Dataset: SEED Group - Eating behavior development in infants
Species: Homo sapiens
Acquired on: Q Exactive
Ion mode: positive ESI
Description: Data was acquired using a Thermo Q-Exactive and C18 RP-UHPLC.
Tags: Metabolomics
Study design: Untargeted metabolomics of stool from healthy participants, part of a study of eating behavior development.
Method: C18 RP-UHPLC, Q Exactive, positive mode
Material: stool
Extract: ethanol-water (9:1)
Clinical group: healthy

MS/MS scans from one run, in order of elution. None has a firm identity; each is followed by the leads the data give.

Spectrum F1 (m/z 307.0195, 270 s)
307.020 / 1000 = C13H11N2O3S2+ precursor; 219.989 / 801 = C10H6NOS2+; 261.015 / 475 = C12H9N2OS2+; 203.027 / 325 = C10H7N2OS+; 93.070 / 111; 58.995 / 109 = C2H3S+; 86.990 / 82 = C3H3OS+; 95.049 / 75 = C6H7O+; 229.043 / 74 = C12H9N2OS+; 81.070 / 66; 95.086 / 62; 109.101 / 52; 105.000 / 46 = C3H5O2S+; 107.085 / 45
[M+H]+ of C13H10N2O3S2; best candidate, uncertain: O=C(O)C1CSC(c2csc(-c3ccccc3O)n2)=N1. Class: Carboxylic acids and derivatives.
Candidates for C13H10N2O3S2 [M+H]+, with the chance of each: O=C(O)C1CSC(c2csc(-c3ccccc3O)n2)=N1: 0.51; C=COc1ccc2nc(C3=NC(C(=O)O)CS3)sc2c1: 0.06; O=C(O)C1CSC(C=Cc2nc3ccc(O)cc3s2)=N1: 0.03; other: 0.40

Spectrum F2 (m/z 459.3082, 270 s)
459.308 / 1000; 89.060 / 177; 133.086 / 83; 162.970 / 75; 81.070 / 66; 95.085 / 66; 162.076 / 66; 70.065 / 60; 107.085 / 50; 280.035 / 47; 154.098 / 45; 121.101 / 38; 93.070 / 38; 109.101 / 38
By mass alone: 154.098 C7H12N3O+, 109.101 C8H13+, 107.085 C8H11+, 95.085 C7H11+, 93.070 C7H9+, 89.060 C4H9O2+, 81.070 C6H9+, 70.065 C4H8N+. Often a marker: 89.060 (polyethylene glycol unit), 70.065 (proline immonium); isomers are possible. No formula scored well. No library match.

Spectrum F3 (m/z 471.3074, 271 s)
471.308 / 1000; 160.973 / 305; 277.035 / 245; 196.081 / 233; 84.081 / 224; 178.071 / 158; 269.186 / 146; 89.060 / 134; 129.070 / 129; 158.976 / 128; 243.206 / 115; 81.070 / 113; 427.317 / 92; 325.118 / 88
Neutral losses: CO2 to 427.317. By mass alone: 129.070 C10H9+, 89.060 C4H9O2+, 84.081 C5H10N+, 81.070 C6H9+. Often a marker: 89.060 (polyethylene glycol unit), 84.081 (lysine or pipecolate immonium); isomers are possible. No formula scored well. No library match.

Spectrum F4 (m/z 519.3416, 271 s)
130.086 / 1000 = C6H12NO2+; 309.257 / 912 = C23H33+; 147.076 / 862 = C5H11N2O3+; 129.066 / 783 = C5H9N2O2+; 84.081 / 657 = C5H10N+; 128.070 / 604 = C6H10NO2+; 145.101 / 484 = C11H13+; 130.050 / 484 = C5H8NO3+; 89.060 / 404; 355.263 / 365 = C24H35O2+; 102.091 / 323 = C5H12NO+; 129.102 / 233 = C6H13N2O+; 149.133 / 221 = C11H17+; 147.115 / 217
Ion C29H47N2O6+, likely [M+H]+ of C29H46N2O6; structure open. Class: Steroids and steroid derivatives.
Candidates for C29H46N2O6 [M+H]+, with the chance of each: CC(CCC(=O)NC(CCC(N)=O)C(=O)O)C1CCC2C3CCC4CC(O)CCC4(C)C3CC(=O)C12C (in silico): 0.19; other: 0.81

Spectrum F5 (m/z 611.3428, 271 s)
168.102 / 1000 = C9H14NO2+; 293.185 / 492 = C16H25N2O3+; 150.091 / 361 = C9H12NO+; 275.175 / 177 = C16H23N2O2+; 108.081 / 158 = C7H10N+; 89.060 / 59; 126.091 / 46 = C7H12NO+; 233.165 / 34; 133.086 / 33; 294.188 / 33; 169.106 / 31; 293.031 / 20
Tentative composition C33H47N4O7+. Class: Tetrapyrroles and derivatives.

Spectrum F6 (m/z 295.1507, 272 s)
295.151 / 1000 = C14H24NaO5+ precursor; 235.130 / 499 = C12H20NaO3+; 153.127 / 280 = C10H17O+; 71.049 / 235 = C4H7O+; 135.117 / 218 = C10H15+; 95.085 / 177 = C7H11+; 107.085 / 90 = C8H11+; 162.970 / 85; 93.070 / 73 = C7H9+; 175.109 / 70 = C10H16NaO+; 81.070 / 52 = C6H9+; 109.101 / 50 = C8H13+; 83.086 / 41 = C6H11+; 67.054 / 32 = C5H7+
Ion C14H24NaO5+, likely [M+Na]+ of C14H24O5; structure open. A better scan would help confirm this.

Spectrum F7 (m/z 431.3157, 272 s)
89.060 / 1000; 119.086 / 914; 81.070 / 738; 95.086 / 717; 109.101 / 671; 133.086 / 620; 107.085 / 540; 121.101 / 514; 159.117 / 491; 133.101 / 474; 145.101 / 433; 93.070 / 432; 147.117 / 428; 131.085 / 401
By mass alone: 159.117 C12H15+, 147.117 C11H15+, 145.101 C11H13+, 131.085 C10H11+, 119.086 C9H11+, 109.101 C8H13+, 107.085 C8H11+, 95.086 C7H11+, 93.070 C7H9+, 89.060 C4H9O2+, 81.070 C6H9+. Often a marker: 89.060 (polyethylene glycol unit); isomers are possible. No formula scored well. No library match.

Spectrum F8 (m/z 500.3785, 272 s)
59.050 / 1000 = C3H7O+; 117.091 / 404 = C6H13O2+; 175.133 / 140 = C9H19O3+; 57.034 / 65 = C3H5O+; 233.175 / 43 = C12H25O4+; 115.075 / 36
Likely PPG (8), CC(O)COC(C)COC(C)COC(C)COC(C)COC(C)COC(C)COC(C)CO (C24H50O9, [M+NH4]+). Class: Organooxygen compounds.
Candidates for C24H50O9 [M+NH4]+, with the chance of each: PPG (8), CC(O)COC(C)COC(C)COC(C)COC(C)COC(C)COC(C)COC(C)CO: 0.72; CC(O)COC(C)COC(C)COC(C)COCC(C)OCC(C)OCC(C)OCC(C)O: 0.06; other: 0.22

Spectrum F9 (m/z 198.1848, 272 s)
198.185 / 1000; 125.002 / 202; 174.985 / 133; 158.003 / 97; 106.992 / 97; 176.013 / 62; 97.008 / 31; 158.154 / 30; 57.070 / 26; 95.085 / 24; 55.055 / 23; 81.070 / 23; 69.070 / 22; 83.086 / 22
Tentative composition C12H24NO+.

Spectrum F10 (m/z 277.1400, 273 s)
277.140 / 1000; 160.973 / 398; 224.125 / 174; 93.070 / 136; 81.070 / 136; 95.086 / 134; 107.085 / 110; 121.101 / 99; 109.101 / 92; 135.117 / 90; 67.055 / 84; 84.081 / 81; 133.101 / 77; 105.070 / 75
By mass alone: 135.117 C10H15+, 109.101 C8H13+, 107.085 C8H11+, 105.070 C8H9+, 95.086 C7H11+, 93.070 C7H9+, 84.081 C5H10N+, 81.070 C6H9+, 67.055 C5H7+. Often a marker: 84.081 (lysine or pipecolate immonium); isomers are possible. No formula scored well. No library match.

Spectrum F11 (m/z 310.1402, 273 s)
310.140 / 1000 = C17H21NNaO3+ precursor; 109.065 / 138 = C7H9O+; 81.070 / 133 = C6H9+; 95.085 / 59 = C7H11+; 273.184 / 53; 291.194 / 47; 79.054 / 47 = C6H7+; 107.085 / 46 = C8H11+; 93.070 / 41 = C7H9+; 117.070 / 40 = C9H9+; 275.201 / 33; 121.101 / 32; 67.055 / 31 = C5H7+; 109.101 / 30 = C8H13+
[M+Na]+ of C17H21NO3; a weak lead is Feruperin, COc1cc(C=CC=CC(=O)N2CCCCC2)ccc1O or something close to it. This ion alone may not settle the call.

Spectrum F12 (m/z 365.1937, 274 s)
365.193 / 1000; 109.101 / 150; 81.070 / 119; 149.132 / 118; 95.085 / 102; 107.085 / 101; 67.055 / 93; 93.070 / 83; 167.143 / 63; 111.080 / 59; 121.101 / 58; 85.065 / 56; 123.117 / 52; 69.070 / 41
By mass alone: 167.143 C11H19O+, 149.132 C11H17+, 123.117 C9H15+, 111.080 C7H11O+, 109.101 C8H13+, 107.085 C8H11+, 95.085 C7H11+, 93.070 C7H9+, 85.065 C5H9O+, 81.070 C6H9+, 69.070 C5H9+, 67.055 C5H7+. No formula scored well. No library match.

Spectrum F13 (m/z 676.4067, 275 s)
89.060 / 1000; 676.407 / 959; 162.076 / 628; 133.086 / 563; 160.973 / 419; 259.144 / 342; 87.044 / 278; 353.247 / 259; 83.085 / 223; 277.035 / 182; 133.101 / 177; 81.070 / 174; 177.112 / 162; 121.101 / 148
By mass alone: 89.060 C4H9O2+, 87.044 C4H7O2+, 83.085 C6H11+, 81.070 C6H9+. Often a marker: 89.060 (polyethylene glycol unit); isomers are possible. No formula scored well. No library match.

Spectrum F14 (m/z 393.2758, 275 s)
70.065 / 1000 = C4H8N+; 87.092 / 446 = C4H11N2+; 375.264 / 440 = C22H35N2O3+; 357.280 / 322; 121.101 / 241; 358.283 / 236; 107.085 / 215 = C8H11+; 81.070 / 202 = C6H9+; 95.085 / 202 = C7H11+; 393.275 / 200 = C22H37N2O4+ precursor; 93.070 / 170 = C7H9+; 88.076 / 166 = C4H10NO+; 357.249 / 162; 109.101 / 146 = C8H13+
Ion C22H37N2O4+, likely [M+H]+ of C22H36N2O4; structure open.

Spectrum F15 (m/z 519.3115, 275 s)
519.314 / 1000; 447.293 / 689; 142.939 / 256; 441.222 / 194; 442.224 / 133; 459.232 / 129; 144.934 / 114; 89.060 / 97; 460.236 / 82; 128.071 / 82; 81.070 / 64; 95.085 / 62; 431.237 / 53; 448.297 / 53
Tentative composition C24H48NaO10+. A better scan would help confirm this.

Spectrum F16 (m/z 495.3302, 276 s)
90.055 / 1000; 81.070 / 865 = C6H9+; 99.080 / 547 = C6H11O+; 95.085 / 495 = C7H11+; 93.070 / 394 = C7H9+; 85.065 / 367 = C5H9O+; 109.101 / 328 = C8H13+; 67.054 / 326 = C5H7+; 111.081 / 299 = C7H11O+; 145.101 / 290 = C11H13+; 88.076 / 290; 133.101 / 284; 119.085 / 284 = C9H11+; 107.086 / 283 = C8H11+
Ion C28H47O7+, likely [M+H]+ of C28H46O7; structure open.

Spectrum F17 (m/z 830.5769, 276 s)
353.247 / 1000 = C24H33O2+; 407.279 / 981 = C24H39O5+; 389.268 / 667 = C24H37O4+; 371.258 / 409 = C24H35O3+; 243.138 / 279 = C16H19O2+; 307.241 / 244 = C23H31+; 335.236 / 230 = C24H31O+; 354.251 / 119; 408.282 / 114; 271.169 / 82 = C18H23O2+; 390.272 / 81; 245.153 / 70 = C16H21O2+; 213.164 / 58 = C16H21+; 372.261 / 55
[2M+NH4]+ of C24H38O5; a weak lead is CC(CCC(=O)O)C1CCC2C3C(=O)C(O)C4CC(O)CCC4(C)C3CCC12C or something close to it. Class: Steroids and steroid derivatives. This ion alone may not settle the call.

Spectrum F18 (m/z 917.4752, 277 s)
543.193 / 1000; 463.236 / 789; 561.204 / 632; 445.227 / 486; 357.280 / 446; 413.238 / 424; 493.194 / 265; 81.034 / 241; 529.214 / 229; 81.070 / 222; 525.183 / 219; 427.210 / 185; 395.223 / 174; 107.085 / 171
By mass alone: 107.085 C8H11+, 81.070 C6H9+, 81.034 C5H5O+. No formula scored well. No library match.

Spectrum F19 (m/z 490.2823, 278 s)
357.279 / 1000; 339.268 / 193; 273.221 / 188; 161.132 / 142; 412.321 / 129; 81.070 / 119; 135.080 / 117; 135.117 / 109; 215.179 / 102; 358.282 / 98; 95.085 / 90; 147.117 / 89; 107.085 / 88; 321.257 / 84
Composition C24H44NO7S+; not identified further.

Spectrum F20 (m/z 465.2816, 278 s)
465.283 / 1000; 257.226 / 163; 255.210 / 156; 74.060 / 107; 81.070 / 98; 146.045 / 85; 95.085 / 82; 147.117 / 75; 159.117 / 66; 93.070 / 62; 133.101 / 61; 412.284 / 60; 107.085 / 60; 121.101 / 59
By mass alone: 159.117 C12H15+, 147.117 C11H15+, 107.085 C8H11+, 95.085 C7H11+, 93.070 C7H9+, 81.070 C6H9+, 74.060 C3H8NO+. No formula scored well. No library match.

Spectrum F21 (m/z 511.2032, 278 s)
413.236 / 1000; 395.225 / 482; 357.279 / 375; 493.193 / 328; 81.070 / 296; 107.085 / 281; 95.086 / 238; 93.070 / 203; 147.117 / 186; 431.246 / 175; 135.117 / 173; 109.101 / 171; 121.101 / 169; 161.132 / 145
Neutral losses: H2O to 493.193, SO3 to 431.246. By mass alone: 161.132 C12H17+, 147.117 C11H15+, 135.117 C10H15+, 109.101 C8H13+, 107.085 C8H11+, 95.086 C7H11+, 93.070 C7H9+, 81.070 C6H9+. No formula scored well. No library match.

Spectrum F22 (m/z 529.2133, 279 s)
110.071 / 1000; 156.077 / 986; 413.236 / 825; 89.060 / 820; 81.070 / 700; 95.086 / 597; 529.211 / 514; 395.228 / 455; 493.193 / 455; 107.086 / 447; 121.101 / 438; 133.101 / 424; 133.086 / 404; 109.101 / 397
Neutral losses: 2 H2O to 493.193. By mass alone: 156.077 C6H10N3O2+, 110.071 C5H8N3+, 109.101 C8H13+, 107.086 C8H11+, 95.086 C7H11+, 89.060 C4H9O2+, 81.070 C6H9+. Often a marker: 110.071 (histidine immonium), 89.060 (polyethylene glycol unit); isomers are possible. No formula scored well. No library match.

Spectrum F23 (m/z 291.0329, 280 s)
158.976 / 1000 = C7H5Cl2+; 291.033 / 252 = C16H13Cl2O+ precursor; 145.065 / 196 = C10H9O+; 228.232 / 181; 107.049 / 128 = C7H7O+; 88.076 / 49; 229.235 / 42; 196.992 / 42 = C10H7Cl2+; 132.057 / 37; 102.091 / 33; 159.980 / 33; 117.070 / 24; 69.070 / 22; 149.023 / 22
Tentative composition C16H13Cl2O+.

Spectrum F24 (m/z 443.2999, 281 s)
81.070 / 1000 = C6H9+; 99.080 / 666 = C6H11O+; 443.298 / 632 = C24H43O7+ precursor; 95.085 / 628 = C7H11+; 107.085 / 472 = C8H11+; 93.070 / 468 = C7H9+; 109.101 / 430 = C8H13+; 85.065 / 397 = C5H9O+; 133.101 / 371; 69.070 / 346 = C5H9+; 389.270 / 308 = C24H37O4+; 119.085 / 307 = C9H11+; 121.101 / 298; 371.259 / 285 = C24H35O3+
Tentative composition C24H43O7+. A better scan would help confirm this.
Candidates for C24H42O7 [M+H]+, with the chance of each: Ascorbyl stearate, CCCCCCCCCCCCCCCCCC(=O)OCC(O)C1OC(=O)C(O)=C1O: 0.17; other: 0.83

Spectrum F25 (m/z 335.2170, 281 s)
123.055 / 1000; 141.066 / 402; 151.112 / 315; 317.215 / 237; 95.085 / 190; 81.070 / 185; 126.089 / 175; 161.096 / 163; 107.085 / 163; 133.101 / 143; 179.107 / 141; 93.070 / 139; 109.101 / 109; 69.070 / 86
By mass alone: 151.112 C10H15O+, 123.055 C6H7N2O+, 109.101 C8H13+, 107.085 C8H11+, 95.085 C7H11+, 93.070 C7H9+, 81.070 C6H9+, 69.070 C5H9+. Tentative formulas, best first: C15H31N2O6+ 0.37. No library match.

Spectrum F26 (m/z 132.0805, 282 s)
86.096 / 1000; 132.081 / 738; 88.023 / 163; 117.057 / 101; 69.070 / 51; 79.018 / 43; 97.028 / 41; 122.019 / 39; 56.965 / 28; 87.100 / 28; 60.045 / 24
Composition C9H10N+; not identified further. Some main peaks are unassigned, so the spectrum may be mixed.

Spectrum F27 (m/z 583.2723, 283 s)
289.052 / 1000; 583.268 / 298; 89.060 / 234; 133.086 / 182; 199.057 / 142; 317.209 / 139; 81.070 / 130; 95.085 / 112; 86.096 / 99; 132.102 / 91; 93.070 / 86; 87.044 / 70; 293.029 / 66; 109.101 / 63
By mass alone: 132.102 C6H14NO2+, 109.101 C8H13+, 95.085 C7H11+, 93.070 C7H9+, 89.060 C4H9O2+, 87.044 C4H7O2+, 86.096 C5H12N+, 81.070 C6H9+. Often a marker: 89.060 (polyethylene glycol unit); isomers are possible. No formula scored well. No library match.

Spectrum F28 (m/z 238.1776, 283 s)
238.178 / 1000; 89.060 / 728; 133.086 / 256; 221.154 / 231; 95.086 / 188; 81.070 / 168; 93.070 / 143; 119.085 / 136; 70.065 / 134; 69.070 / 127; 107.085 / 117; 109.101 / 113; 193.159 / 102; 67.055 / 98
By mass alone: 89.060 C4H9O2+, 70.065 C4H8N+, 69.070 C5H9+. Often a marker: 89.060 (polyethylene glycol unit), 70.065 (proline immonium); isomers are possible. No formula scored well. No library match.

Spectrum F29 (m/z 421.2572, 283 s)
421.260 / 1000 = C24H37O6+ precursor; 127.050 / 434; 369.242 / 188; 81.070 / 182 = C6H9+; 403.244 / 138; 107.086 / 137 = C8H11+; 95.085 / 125 = C7H11+; 119.086 / 121 = C9H11+; 89.060 / 115; 93.070 / 113 = C7H9+; 385.234 / 112; 133.101 / 108; 109.101 / 98 = C8H13+; 105.070 / 94 = C8H9+
Tentative composition C24H37O6+.
